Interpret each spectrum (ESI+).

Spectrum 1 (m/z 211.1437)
Weak (<10%):
76.0302,82.0614,95.0584 [C5H7N2+],97.0714,98.0439,115.0495 [C4H7N2O2+ loss of C7H12],121.0713,186.0228
Medium (10-50%):
54.0330 [C3H4N+],56.0497 [C3H6N+],65.0366,68.0543,80.0468,97.0354
Strong (>50%):
70.0642 [C4H8N+]
Annotation: C11H19N2O2+; most likely C11H18N2O2 as [M+H]+. No structure assigned. Class: Carboxylic acids and derivatives. Confidence 0.85. tR 1.2 min.

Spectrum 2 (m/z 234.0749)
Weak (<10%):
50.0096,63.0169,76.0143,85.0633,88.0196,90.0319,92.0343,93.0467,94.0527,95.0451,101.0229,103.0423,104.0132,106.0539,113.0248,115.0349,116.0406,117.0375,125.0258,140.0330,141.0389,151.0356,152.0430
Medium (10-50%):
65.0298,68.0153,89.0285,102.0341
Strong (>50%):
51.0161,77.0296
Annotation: Ion formula C12H12NO4+; adduct and structure open. A better scan would help confirm this. Much of the strong signal is not assigned to this ion. tR 1.1 min.

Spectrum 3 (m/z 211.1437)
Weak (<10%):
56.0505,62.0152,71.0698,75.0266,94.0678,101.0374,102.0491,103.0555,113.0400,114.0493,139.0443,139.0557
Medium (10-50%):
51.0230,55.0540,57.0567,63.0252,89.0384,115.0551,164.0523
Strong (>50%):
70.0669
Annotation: Ion formula C11H19N2O2+; adduct and structure open. A better scan would help confirm this. Much of the strong signal is not assigned to this ion. tR 1.2 min.

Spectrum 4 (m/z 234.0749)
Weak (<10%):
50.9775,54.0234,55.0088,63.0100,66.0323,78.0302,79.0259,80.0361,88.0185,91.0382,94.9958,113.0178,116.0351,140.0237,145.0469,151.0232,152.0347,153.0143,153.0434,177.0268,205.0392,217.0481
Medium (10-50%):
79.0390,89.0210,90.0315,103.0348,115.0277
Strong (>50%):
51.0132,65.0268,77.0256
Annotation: Ion formula C12H12NO4+; adduct and structure open. A better scan would help confirm this. tR 1.1 min.

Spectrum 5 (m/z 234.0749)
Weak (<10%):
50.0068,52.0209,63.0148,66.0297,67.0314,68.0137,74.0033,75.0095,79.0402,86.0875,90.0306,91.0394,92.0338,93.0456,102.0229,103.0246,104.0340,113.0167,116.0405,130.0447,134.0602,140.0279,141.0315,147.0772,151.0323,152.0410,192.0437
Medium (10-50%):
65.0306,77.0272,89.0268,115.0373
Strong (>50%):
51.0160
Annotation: Ion formula C12H12NO4+; adduct and structure open. A better scan would help confirm this. Much of the strong signal is not assigned to this ion. tR 1.1 min.

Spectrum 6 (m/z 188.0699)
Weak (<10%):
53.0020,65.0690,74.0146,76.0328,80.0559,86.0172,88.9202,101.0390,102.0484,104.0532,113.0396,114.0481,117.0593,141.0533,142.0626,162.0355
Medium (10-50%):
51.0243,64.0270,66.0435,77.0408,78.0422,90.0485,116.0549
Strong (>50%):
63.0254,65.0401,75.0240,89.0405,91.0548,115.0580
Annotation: Fragments with one fitting formula: 101.0390 C8H5+, 91.0548 C7H7+, 51.0243 C4H3+. Often a marker: 91.0548 (benzyl or tropylium); isomers are possible. tR 1.2 min.

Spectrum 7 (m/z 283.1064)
Weak (<10%):
50.0049,51.0122,59.0373,63.0120,65.0272,67.0053,77.0257,78.0210,89.0220 [C3H5O3+],90.0181,101.0231,110.0463,112.0099,114.0230,116.0343 [C4H6NO3+],117.0354,125.0207,127.0298,133.0558,142.0434,151.0249,154.0383,169.0442,178.0315,191.0434,206.0483,217.0393
Medium (10-50%):
113.0181,115.0347,139.0267,141.0272,166.0266,167.0306,168.0405,205.0421
Strong (>50%):
140.0260
Annotation: C16H15N2O3+; most likely C16H14N2O3 as [M+H]+. No structure assigned. Class: Harmala alkaloids. A better scan would help confirm this. Confidence 0.90. tR 1.1 min.

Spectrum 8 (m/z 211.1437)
Weak (<10%):
69.0563,76.0307,94.0522,97.0720,102.0460,113.0342,115.0466,127.0485 [C5H7N2O2+ loss of C6H12],140.0542,146.1062
Medium (10-50%):
77.0336
Strong (>50%):
70.0644 [C4H8N+]
Annotation: Tentatively Cyclo(proline-leucine), CC(C)CC1NC(=O)C2CCCN2C1=O or a related isomer (C11H18N2O2, [M+H]+). Class: Carboxylic acids and derivatives. Confidence 0.57. tR 1.2 min.
Ranked candidates for C11H18N2O2 [M+H]+: Cyclo(proline-leucine), CC(C)CC1NC(=O)C2CCCN2C1=O: 57%; other: 43%

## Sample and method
Organism: Antarctic bacteria
MS platform: Agilent QTOF
Sample: medium: YES
Dataset: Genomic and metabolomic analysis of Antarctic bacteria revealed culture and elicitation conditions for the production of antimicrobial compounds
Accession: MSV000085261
